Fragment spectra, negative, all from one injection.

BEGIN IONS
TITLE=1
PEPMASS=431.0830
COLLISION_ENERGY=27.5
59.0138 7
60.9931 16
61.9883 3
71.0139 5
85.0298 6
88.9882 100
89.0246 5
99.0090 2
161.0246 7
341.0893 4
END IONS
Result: Fragments with one fitting formula: 85.0298 C4H5O2-, 59.0138 C2H3O2-. Formula: undetermined. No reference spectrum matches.

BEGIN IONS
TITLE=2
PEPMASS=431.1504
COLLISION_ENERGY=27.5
78.9591 10
83.0503 46 C5H7O-
107.0504 23 C7H7O-
131.0504 10 C9H7O-
147.0453 78 C9H7O2-
152.9961 8
223.0764 13 C15H11O2-
228.0791 12 C14H12O3-•
251.0709 8 C16H11O3-
261.0918 11 C18H13O2-
289.0876 11 C19H13O3-
315.1033 7 C21H15O3-
327.1389 9 C23H19O2-
343.1332 8
348.1003 12 C21H16O5-•
371.1292 18 C24H19O4-
399.1239 100 C25H19O5-
400.1269 14
END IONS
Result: Tentative composition C26H23O6-.

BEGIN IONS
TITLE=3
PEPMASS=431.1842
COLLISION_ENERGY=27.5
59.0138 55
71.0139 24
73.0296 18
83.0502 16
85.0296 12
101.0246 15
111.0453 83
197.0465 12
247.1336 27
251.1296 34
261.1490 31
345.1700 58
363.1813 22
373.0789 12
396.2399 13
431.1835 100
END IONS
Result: Formula candidates: C20H32O8P- (score 0.87, explains 83%). The first would be C20H33O8P as [M-H]-. Under C20H32O8P-: main product ions: 251.1296 C14H19O4-, 247.1336 C15H19O3-, 197.0465 C9H9O5-, 111.0453 C6H7O2-, 101.0246 C4H5O3-, 85.0296 C4H5O2-, 83.0502 C5H7O-, 73.0296 C3H5O2-, 71.0139 C3H3O2-, 59.0138 C2H3O2-. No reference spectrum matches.

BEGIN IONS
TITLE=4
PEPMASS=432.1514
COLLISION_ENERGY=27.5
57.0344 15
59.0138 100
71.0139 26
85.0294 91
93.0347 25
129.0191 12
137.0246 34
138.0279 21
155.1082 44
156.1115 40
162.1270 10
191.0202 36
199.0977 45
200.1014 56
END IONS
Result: Fragments with one fitting formula: 155.1082 C9H15O2-, 93.0347 C6H5O-, 85.0294 C4H5O2-, 71.0139 C3H3O2-, 59.0138 C2H3O2-, 57.0344 C3H5O-. Formula: undetermined. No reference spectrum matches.

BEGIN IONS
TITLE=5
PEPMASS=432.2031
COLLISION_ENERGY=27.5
61.9884 73
134.0004 44
145.0300 100 C9H5O2-
192.9589 52
282.8101 50
322.9343 49
357.3775 54
END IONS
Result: Tentative composition C23H30NO7-.

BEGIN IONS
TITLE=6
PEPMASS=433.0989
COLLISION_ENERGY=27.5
123.0091 7
124.0168 25 C6H4O3-•
125.0247 21 C6H5O3-
149.9960 38
168.0065 98 C7H4O5-•
169.0130 5
301.0554 3
433.0989 100 C17H21O13- (precursor)
END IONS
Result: Tentative composition C17H21O13-.

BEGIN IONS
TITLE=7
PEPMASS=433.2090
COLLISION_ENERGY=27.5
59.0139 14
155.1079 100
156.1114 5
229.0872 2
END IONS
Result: Fragments with one fitting formula: 155.1079 C9H15O2-, 59.0139 C2H3O2-. Formula candidates: C21H29N4O6- (score 0.49, explains 76%). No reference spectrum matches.

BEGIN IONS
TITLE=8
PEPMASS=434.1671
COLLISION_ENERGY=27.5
59.0138 88 C2H3O2-
61.0043 100
71.0139 42 C3H3O2-
83.0138 10 C4H3O2-
85.0294 25 C4H5O2-
89.0245 21 C3H5O3-
101.0244 25 C4H5O3-
113.0243 14 C5H5O3-
135.0456 38 C8H7O2-
161.0242 16 C9H5O3-
165.0026 7
167.0173 16
179.0353 41 C9H7O4-
185.0274 43
273.0424 7
347.0771 7
374.1816 7
391.1598 8
END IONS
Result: Tentative composition C18H28NO11-.

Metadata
Organism listed for the study: Leonurus japonicus
MS platform: Q Exactive
Project: Reference metabolome of Leonurus japonicus, several tissues, redundant spectra removed
